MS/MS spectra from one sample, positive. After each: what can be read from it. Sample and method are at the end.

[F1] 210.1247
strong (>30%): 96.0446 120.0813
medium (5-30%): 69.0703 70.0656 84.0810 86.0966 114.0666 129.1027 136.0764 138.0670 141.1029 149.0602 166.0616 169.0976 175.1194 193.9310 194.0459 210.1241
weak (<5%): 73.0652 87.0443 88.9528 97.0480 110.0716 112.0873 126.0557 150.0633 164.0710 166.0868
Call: By mass alone: 169.0976 C8H13N2O2+, 141.1029 C7H13N2O+, 138.0670 C6H8N3O+, 136.0764 C8H10NO+, 129.1027 C6H13N2O+, 120.0813 C8H10N+, 114.0666 C4H8N3O+, 96.0446 C5H6NO+, 86.0966 C5H12N+, 84.0810 C5H10N+, 70.0656 C4H8N+, 69.0703 C5H9+. Retention time: 77 s.

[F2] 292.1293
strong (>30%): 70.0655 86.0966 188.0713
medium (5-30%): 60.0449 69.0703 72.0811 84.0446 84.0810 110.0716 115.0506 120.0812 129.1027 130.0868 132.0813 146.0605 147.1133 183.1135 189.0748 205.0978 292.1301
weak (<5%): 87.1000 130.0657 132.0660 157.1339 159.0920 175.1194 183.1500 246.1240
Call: Likely NC(CO)C(=O)NC(Cc1c[nH]c2ccccc12)C(=O)O or a close isomer (C14H17N3O4, [M+H]+). Likely class: Carboxylic acids and derivatives. (p = 0.70). Retention time: 95 s.
Ranked candidates for C14H17N3O4 [M+H]+: NC(CO)C(=O)NC(Cc1c[nH]c2ccccc12)C(=O)O 0.70; not listed 0.30
Peak assignments: 60.0449 = C2H6NO+; 69.0703 = C5H9+; 70.0655 = C4H8N+; 72.0811 = C4H10N+; 84.0446 = C4H6NO+; 84.0810 = C5H10N+; 86.0966 = C5H12N+; 110.0716 = C5H8N3+; 115.0506 = C4H7N2O2+; 120.0812 = C8H10N+; 129.1027 = C6H13N2O+; 130.0657 = C9H8N+; 130.0868 = C6H12NO2+; 132.0813 = C9H10N+; 146.0605 = C9H8NO+; 183.1135 = C9H15N2O2+; 188.0713 = C11H10NO2+; 205.0978 = C11H13N2O2+ (loss of C3H5NO2); 246.1240 = C13H16N3O2+ (loss of CH2O2); 292.1301 = precursor

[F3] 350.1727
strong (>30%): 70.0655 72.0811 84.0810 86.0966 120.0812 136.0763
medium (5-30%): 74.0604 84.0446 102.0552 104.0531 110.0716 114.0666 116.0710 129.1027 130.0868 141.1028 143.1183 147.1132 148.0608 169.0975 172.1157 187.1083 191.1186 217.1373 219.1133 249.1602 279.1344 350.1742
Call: By mass alone: 169.0975 C8H13N2O2+, 148.0608 C5H10NO4+, 147.1132 C6H15N2O2+, 143.1183 C7H15N2O+, 141.1028 C7H13N2O+, 136.0763 C8H10NO+, 130.0868 C6H12NO2+, 129.1027 C6H13N2O+, 120.0812 C8H10N+, 116.0710 C5H10NO2+, 114.0666 C4H8N3O+, 110.0716 C5H8N3+, 102.0552 C4H8NO2+, 86.0966 C5H12N+, 84.0810 C5H10N+, 84.0446 C4H6NO+, 74.0604 C3H8NO+, 72.0811 C4H10N+, 70.0655 C4H8N+. Retention time: 51 s.

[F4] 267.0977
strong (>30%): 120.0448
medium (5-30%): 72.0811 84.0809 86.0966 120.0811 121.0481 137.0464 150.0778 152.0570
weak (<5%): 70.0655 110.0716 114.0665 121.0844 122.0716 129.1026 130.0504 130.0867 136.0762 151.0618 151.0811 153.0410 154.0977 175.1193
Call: [M+H]+ of C12H14N2O5, probably Aminobenzoyl-glutamate, Nc1ccc(C(=O)NC(CCC(=O)O)C(=O)O)cc1. Likely class: Carboxylic acids and derivatives. (p = 0.75). Retention time: 33 s.
Ranked candidates for C12H14N2O5 [M+H]+: Aminobenzoyl-glutamate, Nc1ccc(C(=O)NC(CCC(=O)O)C(=O)O)cc1 0.75; not listed 0.25
Peak assignments: 70.0655 = C4H8N+; 72.0811 = C4H10N+; 84.0809 = C5H10N+; 120.0448 = C7H6NO+; 120.0811 = C8H10N+

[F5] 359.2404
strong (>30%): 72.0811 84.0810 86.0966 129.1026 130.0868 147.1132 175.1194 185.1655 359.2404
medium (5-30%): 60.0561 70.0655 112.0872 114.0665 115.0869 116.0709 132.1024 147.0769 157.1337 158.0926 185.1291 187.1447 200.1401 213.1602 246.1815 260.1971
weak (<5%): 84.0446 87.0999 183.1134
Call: [M+H]+ of C15H30N6O4; a weak lead is alanylleucylarginine, CC(C)CC(NC(=O)C(C)N)C(=O)NC(CCCN=C(N)N)C(=O)O or something close to it. Likely class: Polypeptides. (p = 0.51). Retention time: 22 s.
Ranked candidates for C15H30N6O4 [M+H]+: leucylalanylarginine, CC(C)CC(N)C(=O)NC(C)C(=O)NC(CCCN=C(N)N)C(=O)O 0.06; alanylleucylarginine, CC(C)CC(NC(=O)C(C)N)C(=O)NC(CCCN=C(N)N)C(=O)O 0.05; not listed 0.89
Peak assignments: 70.0655 = C4H8N+; 72.0811 = C4H10N+; 84.0446 = C4H6NO+; 84.0810 = C5H10N+; 86.0966 = C5H12N+; 112.0872 = C5H10N3+; 114.0665 = C4H8N3O+; 115.0869 = C5H11N2O+; 116.0709 = C5H10NO2+; 129.1026 = C6H13N2O+; 130.0868 = C6H12NO2+; 132.1024 = C6H14NO2+; 147.0769 = C5H11N2O3+; 147.1132 = C6H15N2O2+; 157.1337 = C8H17N2O+; 158.0926 = C6H12N3O2+; 175.1194 = C6H15N4O2+; 183.1134 = C9H15N2O2+; 185.1291 = C9H17N2O2+; 185.1655 = C10H21N2O+; 187.1447 = C9H19N2O2+; 200.1401 = C9H18N3O2+; 213.1602 = C11H21N2O2+; 246.1815 = C11H24N3O3+; 260.1971 = C12H26N3O3+ (loss of C3H5N3O); 359.2404 = precursor

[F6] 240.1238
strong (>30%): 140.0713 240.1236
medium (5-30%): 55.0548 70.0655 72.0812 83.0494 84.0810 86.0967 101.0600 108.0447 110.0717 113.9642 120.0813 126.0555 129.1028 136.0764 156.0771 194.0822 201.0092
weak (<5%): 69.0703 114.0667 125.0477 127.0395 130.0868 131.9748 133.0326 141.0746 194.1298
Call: Tentative composition C12H18NO4+. A better scan would help confirm this. (p = 0.71). Retention time: 73 s.
Peak assignments: 55.0548 = C4H7+; 69.0703 = C5H9+; 70.0655 = C4H8N+; 72.0812 = C4H10N+; 83.0494 = C5H7O+; 84.0810 = C5H10N+; 86.0967 = C5H12N+; 101.0600 = C5H9O2+; 108.0447 = C6H6NO+; 120.0813 = C8H10N+; 126.0555 = C6H8NO2+; 127.0395 = C6H7O3+; 130.0868 = C6H12NO2+; 136.0764 = C8H10NO+; 140.0713 = C7H10NO2+; 194.0822 = C10H12NO3+ (loss of C2H6O); 240.1236 = precursor

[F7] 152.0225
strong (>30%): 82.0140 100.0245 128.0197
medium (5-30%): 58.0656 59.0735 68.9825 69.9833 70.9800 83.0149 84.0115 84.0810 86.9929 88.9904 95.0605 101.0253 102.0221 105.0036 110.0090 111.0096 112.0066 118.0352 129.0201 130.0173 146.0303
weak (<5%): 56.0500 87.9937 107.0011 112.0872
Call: Mass differences fit H2S to 118.0352. Retention time: 16 s.

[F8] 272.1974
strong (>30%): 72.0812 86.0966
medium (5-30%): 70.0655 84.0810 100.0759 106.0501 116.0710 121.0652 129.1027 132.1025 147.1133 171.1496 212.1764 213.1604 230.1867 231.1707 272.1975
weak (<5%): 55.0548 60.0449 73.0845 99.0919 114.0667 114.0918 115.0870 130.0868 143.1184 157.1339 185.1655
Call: Tentative composition C13H26N3O3+. This ion alone may not settle the call. (p = 0.85). Retention time: 69 s.
Peak assignments: 55.0548 = C4H7+; 60.0449 = C2H6NO+; 70.0655 = C4H8N+; 72.0812 = C4H10N+; 84.0810 = C5H10N+; 86.0966 = C5H12N+; 100.0759 = C5H10NO+; 106.0501 = C3H8NO3+; 114.0918 = C6H12NO+; 115.0870 = C5H11N2O+; 116.0710 = C5H10NO2+; 121.0652 = C8H9O+; 129.1027 = C6H13N2O+; 130.0868 = C6H12NO2+; 132.1025 = C6H14NO2+; 147.1133 = C6H15N2O2+; 171.1496 = C9H19N2O+; 212.1764 = C11H22N3O+ (loss of C2H4O2); 213.1604 = C11H21N2O2+ (loss of C2H5NO); 230.1867 = C11H24N3O2+ (loss of C2H2O); 231.1707 = C11H23N2O3+ (loss of C2H3N); 272.1975 = precursor

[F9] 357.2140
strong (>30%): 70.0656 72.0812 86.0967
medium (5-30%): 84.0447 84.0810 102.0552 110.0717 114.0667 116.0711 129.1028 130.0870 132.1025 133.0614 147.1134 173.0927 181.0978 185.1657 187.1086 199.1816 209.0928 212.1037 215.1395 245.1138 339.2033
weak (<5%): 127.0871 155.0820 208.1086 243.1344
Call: [M+H]+ of C16H28N4O5; a weak lead is Gln-Leu-Pro, CC(C)CC(NC(=O)C(N)CCC(N)=O)C(=O)N1CCCC1C(=O)O or something close to it. (p = 0.51). Retention time: 70 s.
Peak assignments: 70.0656 = C4H8N+; 72.0812 = C4H10N+; 84.0447 = C4H6NO+; 84.0810 = C5H10N+; 86.0967 = C5H12N+; 102.0552 = C4H8NO2+; 110.0717 = C5H8N3+; 114.0667 = C4H8N3O+; 116.0711 = C5H10NO2+; 127.0871 = C6H11N2O+; 129.1028 = C6H13N2O+; 130.0870 = C6H12NO2+; 132.1025 = C6H14NO2+; 133.0614 = C4H9N2O3+; 147.1134 = C6H15N2O2+; 155.0820 = C7H11N2O2+; 173.0927 = C7H13N2O3+; 181.0978 = C9H13N2O2+; 185.1657 = C10H21N2O+; 187.1086 = C8H15N2O3+; 199.1816 = C11H23N2O+; 208.1086 = C10H14N3O2+; 209.0928 = C10H13N2O3+; 212.1037 = C9H14N3O3+; 215.1395 = C10H19N2O3+; 243.1344 = C11H19N2O4+; 245.1138 = C10H17N2O5+; 339.2033 = C16H27N4O4+ (loss of H2O)

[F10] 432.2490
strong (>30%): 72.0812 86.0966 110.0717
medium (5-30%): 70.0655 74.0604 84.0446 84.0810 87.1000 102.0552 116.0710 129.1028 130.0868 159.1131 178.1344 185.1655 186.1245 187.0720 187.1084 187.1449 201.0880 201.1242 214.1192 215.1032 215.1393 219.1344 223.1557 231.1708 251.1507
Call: By mass alone: 159.1131 C7H15N2O2+, 130.0868 C6H12NO2+, 129.1028 C6H13N2O+, 116.0710 C5H10NO2+, 110.0717 C5H8N3+, 102.0552 C4H8NO2+, 86.0966 C5H12N+, 84.0810 C5H10N+, 84.0446 C4H6NO+, 74.0604 C3H8NO+, 72.0812 C4H10N+, 70.0655 C4H8N+. Retention time: 68 s.

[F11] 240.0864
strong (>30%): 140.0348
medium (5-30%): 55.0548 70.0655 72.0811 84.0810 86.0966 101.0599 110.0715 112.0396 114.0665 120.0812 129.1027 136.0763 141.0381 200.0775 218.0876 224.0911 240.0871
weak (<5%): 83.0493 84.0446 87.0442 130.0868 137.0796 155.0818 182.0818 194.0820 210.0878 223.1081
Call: Tentative composition C11H14NO5+. (p = 0.50). Retention time: 24 s.
Peak assignments: 55.0548 = C4H7+; 70.0655 = C4H8N+; 72.0811 = C4H10N+; 83.0493 = C5H7O+; 84.0810 = C5H10N+; 101.0599 = C5H9O2+; 112.0396 = C5H6NO2+; 120.0812 = C8H10N+; 136.0763 = C8H10NO+; 140.0348 = C6H6NO3+; 240.0871 = precursor

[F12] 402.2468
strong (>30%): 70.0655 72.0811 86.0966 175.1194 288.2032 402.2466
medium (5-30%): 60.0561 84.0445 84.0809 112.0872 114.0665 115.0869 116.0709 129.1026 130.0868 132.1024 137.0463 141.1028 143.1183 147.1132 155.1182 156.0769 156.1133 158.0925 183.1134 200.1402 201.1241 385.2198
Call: Ion C16H32N7O5+, likely [M+H]+ of C16H31N7O5; structure open. Likely class: Polypeptides. (p = 0.98). Retention time: 24 s.
Ranked candidates for C16H31N7O5 [M+H]+: Asn-Leu-Arg, CC(C)CC(NC(=O)C(N)CC(N)=O)C(=O)NC(CCCN=C(N)N)C(=O)O 0.10; asparagylisoleucylarginine, CCC(C)C(NC(=O)C(N)CC(N)=O)C(=O)NC(CCCN=C(N)N)C(=O)O 0.07; not listed 0.83
Peak assignments: 70.0655 = C4H8N+; 72.0811 = C4H10N+; 84.0445 = C4H6NO+; 84.0809 = C5H10N+; 86.0966 = C5H12N+; 112.0872 = C5H10N3+; 114.0665 = C4H8N3O+; 115.0869 = C5H11N2O+; 116.0709 = C5H10NO2+; 129.1026 = C6H13N2O+; 130.0868 = C6H12NO2+; 132.1024 = C6H14NO2+; 137.0463 = C5H5N4O+; 141.1028 = C7H13N2O+; 143.1183 = C7H15N2O+; 147.1132 = C6H15N2O2+; 155.1182 = C8H15N2O+; 156.0769 = C6H10N3O2+; 156.1133 = C7H14N3O+; 158.0925 = C6H12N3O2+; 175.1194 = C6H15N4O2+; 183.1134 = C9H15N2O2+; 200.1402 = C9H18N3O2+; 201.1241 = C9H17N2O3+; 288.2032 = C12H26N5O3+; 385.2198 = C16H29N6O5+ (loss of NH3); 402.2466 = precursor

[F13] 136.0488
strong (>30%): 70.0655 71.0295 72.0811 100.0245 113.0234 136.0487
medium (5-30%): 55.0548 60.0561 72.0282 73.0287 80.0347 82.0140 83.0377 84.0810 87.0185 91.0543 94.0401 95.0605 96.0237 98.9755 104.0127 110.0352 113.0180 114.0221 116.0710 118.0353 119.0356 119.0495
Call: By mass alone: 94.0401 C4H4N3+. Retention time: 17 s.

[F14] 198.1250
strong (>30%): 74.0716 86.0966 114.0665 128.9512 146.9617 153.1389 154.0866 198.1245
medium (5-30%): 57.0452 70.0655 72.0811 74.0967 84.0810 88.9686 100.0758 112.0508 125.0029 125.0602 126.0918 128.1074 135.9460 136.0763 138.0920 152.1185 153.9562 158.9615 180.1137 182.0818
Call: Tentative composition C9H16N3O2+. (p = 0.80). Retention time: 64 s.
Peak assignments: 57.0452 = C2H5N2+; 70.0655 = C4H8N+; 72.0811 = C4H10N+; 74.0967 = C4H12N+; 84.0810 = C5H10N+; 86.0966 = C5H12N+; 100.0758 = C5H10NO+ (loss of C4H6N2O); 112.0508 = C4H6N3O+ (loss of C5H10O); 114.0665 = C4H8N3O+ (loss of C5H8O); 125.0602 = C7H9O2+ (loss of C2H7N3); 126.0918 = C7H12NO+ (loss of C2H4N2O); 128.1074 = C7H14NO+ (loss of C2H2N2O); 136.0763 = C8H10NO+ (loss of CH6N2O); 138.0920 = C8H12NO+ (loss of CH4N2O); 152.1185 = C8H14N3+ (loss of CH2O2); 154.0866 = C8H12NO2+ (loss of CH4N2); 180.1137 = C9H14N3O+ (loss of H2O); 198.1245 = precursor

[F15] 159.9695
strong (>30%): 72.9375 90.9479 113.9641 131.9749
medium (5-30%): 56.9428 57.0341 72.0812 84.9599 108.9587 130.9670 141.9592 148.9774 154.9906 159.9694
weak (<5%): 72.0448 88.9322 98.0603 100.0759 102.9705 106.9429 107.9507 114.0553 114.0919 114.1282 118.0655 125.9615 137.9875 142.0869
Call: Likely inorganic or metal-containing ion. (p = 0.80). Retention time: 74 s.

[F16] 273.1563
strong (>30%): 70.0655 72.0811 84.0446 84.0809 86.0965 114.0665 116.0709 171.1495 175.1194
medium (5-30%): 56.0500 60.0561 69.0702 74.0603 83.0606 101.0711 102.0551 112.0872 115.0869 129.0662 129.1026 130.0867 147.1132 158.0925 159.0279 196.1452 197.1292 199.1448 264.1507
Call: Tentative composition C11H21N4O4+. (p = 0.66). Retention time: 23 s.
Peak assignments: 56.0500 = C3H6N+; 69.0702 = C5H9+; 70.0655 = C4H8N+; 72.0811 = C4H10N+; 74.0603 = C3H8NO+; 83.0606 = C4H7N2+; 84.0446 = C4H6NO+; 84.0809 = C5H10N+; 86.0965 = C5H12N+; 101.0711 = C4H9N2O+; 102.0551 = C4H8NO2+; 112.0872 = C5H10N3+; 114.0665 = C4H8N3O+; 115.0869 = C5H11N2O+; 116.0709 = C5H10NO2+; 129.0662 = C5H9N2O2+; 129.1026 = C6H13N2O+; 130.0867 = C6H12NO2+; 147.1132 = C6H15N2O2+; 158.0925 = C6H12N3O2+; 159.0279 = C4H5N3O4+•; 171.1495 = C9H19N2O+; 175.1194 = C6H15N4O2+ (loss of C5H6O2); 196.1452 = C10H18N3O+ (loss of CH3NO3); 197.1292 = C10H17N2O2+ (loss of CH4N2O2); 199.1448 = C10H19N2O2+ (loss of CH2N2O2)

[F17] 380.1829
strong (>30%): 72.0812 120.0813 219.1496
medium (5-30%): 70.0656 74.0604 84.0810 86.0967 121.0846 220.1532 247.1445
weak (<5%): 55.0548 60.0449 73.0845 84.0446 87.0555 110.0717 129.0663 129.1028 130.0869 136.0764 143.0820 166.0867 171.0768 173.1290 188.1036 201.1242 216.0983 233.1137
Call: Likely Val-Phe-Asp, CC(C)C(N)C(=O)NC(Cc1ccccc1)C(=O)NC(CC(=O)O)C(=O)O or a close isomer (C18H25N3O6, [M+H]+). Likely class: Polypeptides. (p = 0.70). Retention time: 76 s.
Ranked candidates for C18H25N3O6 [M+H]+: Val-Phe-Asp, CC(C)C(N)C(=O)NC(Cc1ccccc1)C(=O)NC(CC(=O)O)C(=O)O 0.70; not listed 0.30
Peak assignments: 70.0656 = C4H8N+; 72.0812 = C4H10N+; 74.0604 = C3H8NO+; 84.0810 = C5H10N+; 86.0967 = C5H12N+; 110.0717 = C5H8N3+; 120.0813 = C8H10N+; 166.0867 = C9H12NO2+; 188.1036 = C7H14N3O3+; 216.0983 = C8H14N3O4+; 219.1496 = C13H19N2O+; 233.1137 = C9H17N2O5+; 247.1445 = C14H19N2O2+

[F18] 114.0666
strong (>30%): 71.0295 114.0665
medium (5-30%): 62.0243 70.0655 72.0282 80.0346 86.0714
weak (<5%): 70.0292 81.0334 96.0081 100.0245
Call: Tentative composition C4H8N3O+. Some main peaks are unassigned, so the spectrum may be mixed. Retention time: 27 s.

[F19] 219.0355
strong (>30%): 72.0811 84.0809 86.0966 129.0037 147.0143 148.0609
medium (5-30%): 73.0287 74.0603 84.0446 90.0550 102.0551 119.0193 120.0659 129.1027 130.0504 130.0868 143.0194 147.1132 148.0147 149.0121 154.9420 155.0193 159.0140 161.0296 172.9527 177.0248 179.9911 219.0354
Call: Mass differences fit C2H2O to 177.0248, C2H4O2 to 159.0140. By mass alone: 148.0609 C5H10NO4+. Retention time: 18 s.

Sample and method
Source: Mus musculus
MS platform: Q Exactive
Sample: material: feces
Title: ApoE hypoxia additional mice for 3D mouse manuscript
Tags: bile acids, murine
